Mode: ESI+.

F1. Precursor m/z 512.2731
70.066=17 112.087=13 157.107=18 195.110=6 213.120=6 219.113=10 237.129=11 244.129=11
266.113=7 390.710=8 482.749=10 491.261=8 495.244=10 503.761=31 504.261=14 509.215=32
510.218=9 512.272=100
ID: By mass alone: 70.066 C4H8N+. No confident formula. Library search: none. Elutes at 110 s.

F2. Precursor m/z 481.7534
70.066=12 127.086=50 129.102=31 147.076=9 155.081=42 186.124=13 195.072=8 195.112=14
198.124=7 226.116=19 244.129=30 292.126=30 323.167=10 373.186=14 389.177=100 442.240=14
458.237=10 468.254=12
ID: By mass alone: 70.066 C4H8N+. No confident formula. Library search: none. Elutes at 111 s.

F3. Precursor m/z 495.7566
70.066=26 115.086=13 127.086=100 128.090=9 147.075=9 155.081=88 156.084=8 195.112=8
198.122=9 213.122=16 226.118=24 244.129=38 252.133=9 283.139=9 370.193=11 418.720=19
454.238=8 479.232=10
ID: By mass alone: 147.075 C5H11N2O3+, 115.086 C5H11N2O+, 70.066 C4H8N+. No confident formula. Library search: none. Elutes at 111 s.

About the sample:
Organism or sample type: Homo sapiens
Acquired on: maXis
Preparation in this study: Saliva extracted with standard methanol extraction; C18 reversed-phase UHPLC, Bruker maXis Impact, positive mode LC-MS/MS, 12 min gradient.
Run details: material: saliva; treatment: before tooth brushing; time: time point 8; extract: methanol
Title: SEED - Saliva Metabolomics
